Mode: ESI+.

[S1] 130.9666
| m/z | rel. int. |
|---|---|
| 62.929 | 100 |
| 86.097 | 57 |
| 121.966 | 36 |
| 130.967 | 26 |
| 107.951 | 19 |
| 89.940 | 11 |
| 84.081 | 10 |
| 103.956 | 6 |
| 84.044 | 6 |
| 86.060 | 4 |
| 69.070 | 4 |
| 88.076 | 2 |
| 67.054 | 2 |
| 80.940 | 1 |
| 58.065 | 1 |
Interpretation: Likely copper adduct ion: CuC3H4N2+. Confidence 0.96. RT 13.3 min. Collision energy 53.

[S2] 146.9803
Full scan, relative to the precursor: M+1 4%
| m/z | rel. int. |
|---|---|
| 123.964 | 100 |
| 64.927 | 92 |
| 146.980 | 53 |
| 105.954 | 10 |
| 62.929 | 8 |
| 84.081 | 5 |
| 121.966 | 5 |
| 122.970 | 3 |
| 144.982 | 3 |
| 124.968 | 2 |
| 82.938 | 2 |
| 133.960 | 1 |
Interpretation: Reads as inorganic or metal-containing ion. Confidence 0.80. RT 13.4 min. Collision energy 53.

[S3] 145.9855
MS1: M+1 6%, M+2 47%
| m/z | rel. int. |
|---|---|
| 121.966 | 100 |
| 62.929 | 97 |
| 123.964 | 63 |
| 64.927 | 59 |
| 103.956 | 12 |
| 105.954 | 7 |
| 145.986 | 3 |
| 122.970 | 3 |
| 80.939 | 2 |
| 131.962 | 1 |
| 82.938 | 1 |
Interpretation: Reads as inorganic or metal-containing ion. Confidence 0.80. RT 13.4 min. Collision energy 53.

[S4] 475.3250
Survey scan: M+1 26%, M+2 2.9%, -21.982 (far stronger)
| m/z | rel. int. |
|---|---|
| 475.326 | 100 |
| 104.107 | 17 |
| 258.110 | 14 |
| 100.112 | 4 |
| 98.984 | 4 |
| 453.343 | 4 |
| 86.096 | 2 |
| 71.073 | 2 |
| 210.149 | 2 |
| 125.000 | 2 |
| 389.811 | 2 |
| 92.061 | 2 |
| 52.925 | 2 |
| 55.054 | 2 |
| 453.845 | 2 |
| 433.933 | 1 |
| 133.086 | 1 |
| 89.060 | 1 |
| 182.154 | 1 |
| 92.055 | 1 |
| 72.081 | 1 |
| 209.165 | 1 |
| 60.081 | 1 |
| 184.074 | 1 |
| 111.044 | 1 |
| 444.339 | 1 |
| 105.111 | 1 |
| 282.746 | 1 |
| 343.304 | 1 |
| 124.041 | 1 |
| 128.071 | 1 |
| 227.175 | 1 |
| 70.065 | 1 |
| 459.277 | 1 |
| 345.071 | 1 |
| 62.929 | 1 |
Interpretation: Fragments with one fitting formula: 133.086 C6H13O3+, 111.044 C6H7O2+, 104.107 C5H14NO+, 100.112 C6H14N+, 89.060 C4H9O2+, 86.096 C5H12N+, 72.081 C4H10N+, 60.081 C3H10N+, 55.054 C4H7+. Possible markers: 104.107 (choline). RT 13.9 min. Collision energy 53.

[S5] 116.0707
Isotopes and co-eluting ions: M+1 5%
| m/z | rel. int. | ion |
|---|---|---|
| 70.065 | 100 | C4H8N+ (loss of CH2O2) |
| 116.071 | 24 | precursor |
| 72.081 | 22 | C4H10N+ (loss of CO2) |
| 71.069 | 5 |  |
| 98.097 | 4 |  |
| 100.112 | 1 |  |
| 73.084 | 1 |  |
| 55.054 | 1 |  |
Interpretation: [M+H]+ of C5H9NO2; best candidate, uncertain: Proline, O=C(O)C1CCCN1. Confidence 0.64. RT 13.9 min. Collision energy 53.
Ranked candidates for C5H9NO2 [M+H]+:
Proline, O=C(O)C1CCCN1, p=64%
something else, p=36%

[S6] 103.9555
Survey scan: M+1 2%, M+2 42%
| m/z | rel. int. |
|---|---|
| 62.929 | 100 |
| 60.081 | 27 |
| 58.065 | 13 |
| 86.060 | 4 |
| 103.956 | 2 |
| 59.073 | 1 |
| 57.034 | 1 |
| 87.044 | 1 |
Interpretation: No annotation. RT 14.0 min. Collision energy 53.

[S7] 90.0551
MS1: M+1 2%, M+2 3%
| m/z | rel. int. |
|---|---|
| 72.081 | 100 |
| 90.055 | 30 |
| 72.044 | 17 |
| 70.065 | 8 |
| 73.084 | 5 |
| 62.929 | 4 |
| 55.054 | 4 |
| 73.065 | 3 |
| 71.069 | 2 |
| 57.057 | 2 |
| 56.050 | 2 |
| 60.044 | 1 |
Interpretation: Likely formula C3H7NO2 ([M+H]+, ion C3H8NO2+). Some main peaks are unassigned, so the spectrum may be mixed. RT 14.0 min. Collision energy 53.

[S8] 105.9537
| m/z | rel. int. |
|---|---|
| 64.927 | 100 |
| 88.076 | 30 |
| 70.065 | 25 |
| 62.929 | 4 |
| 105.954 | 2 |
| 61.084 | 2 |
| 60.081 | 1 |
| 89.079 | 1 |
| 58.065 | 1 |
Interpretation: Not annotated. RT 14.0 min. Collision energy 53.

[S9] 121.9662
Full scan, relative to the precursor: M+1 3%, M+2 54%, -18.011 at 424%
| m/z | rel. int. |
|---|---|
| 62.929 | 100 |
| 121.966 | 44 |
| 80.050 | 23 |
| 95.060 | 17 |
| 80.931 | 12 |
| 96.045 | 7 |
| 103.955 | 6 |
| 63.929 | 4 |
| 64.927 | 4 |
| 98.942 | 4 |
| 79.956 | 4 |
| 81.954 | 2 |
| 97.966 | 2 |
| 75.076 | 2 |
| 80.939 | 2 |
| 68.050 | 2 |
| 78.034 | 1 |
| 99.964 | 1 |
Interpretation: Reads as inorganic or metal-containing ion. Confidence 0.80. RT 14.0 min. Collision energy 53.

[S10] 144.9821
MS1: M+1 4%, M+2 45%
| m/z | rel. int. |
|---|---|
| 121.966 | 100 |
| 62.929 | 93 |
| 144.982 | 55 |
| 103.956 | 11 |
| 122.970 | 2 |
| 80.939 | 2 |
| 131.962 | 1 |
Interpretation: Reads as inorganic or metal-containing ion. Confidence 0.80. RT 14.0 min. Collision energy 53.

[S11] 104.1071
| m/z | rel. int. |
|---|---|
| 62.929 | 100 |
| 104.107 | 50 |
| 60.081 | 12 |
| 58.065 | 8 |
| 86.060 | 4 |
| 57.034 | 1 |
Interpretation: Ion formula C5H14NO+; adduct and structure open. Possibly formed in the source. Some main peaks are unassigned, so the spectrum may be mixed. The spectrum may be mixed. RT 14.0 min. Collision energy 53.

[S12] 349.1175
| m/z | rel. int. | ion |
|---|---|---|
| 171.077 | 100 | C7H11N2O3+ |
| 84.045 | 91 | C4H6NO+ |
| 349.117 | 76 | precursor |
| 100.112 | 64 | C6H14N+ |
| 136.062 | 59 |  |
| 276.728 | 54 |  |
| 142.032 | 48 | C6H8NOS+ |
| 130.050 | 37 | C5H8NO3+ |
| 203.048 | 31 | C7H11N2O3S+ |
| 210.149 | 29 |  |
| 170.027 | 26 | C7H8NO2S+ |
| 343.307 | 25 |  |
| 58.995 | 24 | C2H3S+ |
| 227.175 | 23 |  |
| 340.260 | 22 |  |
| 245.059 | 20 | C9H13N2O4S+ |
| 182.154 | 18 | C11H20NO+ |
| 55.055 | 18 | C4H7+ |
| 76.022 | 17 | C2H6NS+ |
| 277.230 | 16 |  |
| 80.050 | 15 | C5H6N+ |
| 209.165 | 15 |  |
| 83.085 | 13 | C6H11+ |
| 213.178 | 13 |  |
| 145.061 | 12 | C5H9N2O3+ |
| 340.761 | 12 |  |
| 111.044 | 11 | C6H7O2+ |
| 116.017 | 11 | C4H6NOS+ |
| 162.022 | 11 | C5H8NO3S+ |
| 56.050 | 11 | C3H6N+ |
| 100.022 | 9 | C4H6NS+ |
| 147.077 | 8 | C5H11N2O3+ |
| 128.071 | 8 | C6H10NO2+ |
| 344.308 | 7 |  |
| 70.065 | 7 | C4H8N+ |
| 82.065 | 7 | C5H8N+ |
Interpretation: Best ion formula, uncertain: C12H21N4O6S+. Confidence 0.52. The spectrum may be mixed. RT 14.1 min. Collision energy 53.

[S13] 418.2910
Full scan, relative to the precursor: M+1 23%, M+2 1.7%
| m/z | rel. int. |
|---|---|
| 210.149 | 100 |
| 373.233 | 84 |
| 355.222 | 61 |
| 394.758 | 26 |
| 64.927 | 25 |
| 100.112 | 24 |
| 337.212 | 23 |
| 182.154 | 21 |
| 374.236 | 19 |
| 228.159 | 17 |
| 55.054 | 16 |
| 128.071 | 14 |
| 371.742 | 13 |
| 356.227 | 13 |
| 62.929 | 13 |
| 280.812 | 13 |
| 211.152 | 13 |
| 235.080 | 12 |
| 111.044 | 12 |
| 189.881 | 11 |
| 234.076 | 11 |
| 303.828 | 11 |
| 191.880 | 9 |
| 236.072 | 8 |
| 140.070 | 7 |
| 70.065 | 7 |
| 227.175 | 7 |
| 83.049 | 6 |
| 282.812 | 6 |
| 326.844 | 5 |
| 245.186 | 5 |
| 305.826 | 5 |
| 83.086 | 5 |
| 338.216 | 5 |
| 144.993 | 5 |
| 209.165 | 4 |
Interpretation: Formula candidates: C20H40N3O6+ 0.47. Precursor loses C2H7N to 373.233. Fragments with one fitting formula: 140.070 C7H10NO2+, 128.071 C6H10NO2+, 111.044 C6H7O2+, 100.112 C6H14N+, 83.049 C5H7O+, 70.065 C4H8N+, 55.054 C4H7+. RT 14.1 min. Collision energy 53.

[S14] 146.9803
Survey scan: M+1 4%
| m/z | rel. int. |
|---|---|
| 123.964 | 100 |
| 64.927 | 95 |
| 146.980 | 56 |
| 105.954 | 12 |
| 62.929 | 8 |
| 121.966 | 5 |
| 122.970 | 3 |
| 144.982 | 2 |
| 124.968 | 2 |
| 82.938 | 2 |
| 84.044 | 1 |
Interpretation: Reads as inorganic or metal-containing ion. Confidence 0.80. RT 14.1 min. Collision energy 53.

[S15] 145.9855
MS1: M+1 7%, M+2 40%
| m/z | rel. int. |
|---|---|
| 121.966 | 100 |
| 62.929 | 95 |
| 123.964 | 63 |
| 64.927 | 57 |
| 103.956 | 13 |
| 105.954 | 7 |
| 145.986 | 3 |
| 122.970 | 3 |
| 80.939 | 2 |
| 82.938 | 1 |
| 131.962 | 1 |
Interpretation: Reads as inorganic or metal-containing ion. Confidence 0.80. RT 14.1 min. Collision energy 53.

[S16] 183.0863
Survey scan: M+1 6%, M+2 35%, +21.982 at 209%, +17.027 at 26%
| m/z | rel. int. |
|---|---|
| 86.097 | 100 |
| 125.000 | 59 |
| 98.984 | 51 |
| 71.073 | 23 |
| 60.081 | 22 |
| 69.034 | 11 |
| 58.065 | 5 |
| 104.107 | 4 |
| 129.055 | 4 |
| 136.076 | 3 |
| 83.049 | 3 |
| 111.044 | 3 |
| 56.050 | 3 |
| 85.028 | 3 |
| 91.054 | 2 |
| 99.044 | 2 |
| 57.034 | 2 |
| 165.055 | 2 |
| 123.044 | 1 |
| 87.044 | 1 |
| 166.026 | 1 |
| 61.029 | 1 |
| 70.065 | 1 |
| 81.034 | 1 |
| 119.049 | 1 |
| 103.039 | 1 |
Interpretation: Fragments with one fitting formula: 60.081 C3H10N+, 58.065 C3H8N+. RT 14.1 min. Collision energy 53.

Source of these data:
MS platform: Thermo Q Exactive Orbitrap
Study design: Ovarian cancer cell lines OVCAR-5 and CaOV3 and their carboplatin-resistant derivatives were compared by untargeted metabolomics to find features of chemoresistance. Media-only controls, extraction blanks and pooled QCs were also run.
Sample: run type: pooled QC; method: MS/MS positive mode; material: Cultured cells; chromatography: HILIC; SeQuant ZIC-pHILIC (150 x 4.2 mm, 5 um)
Study: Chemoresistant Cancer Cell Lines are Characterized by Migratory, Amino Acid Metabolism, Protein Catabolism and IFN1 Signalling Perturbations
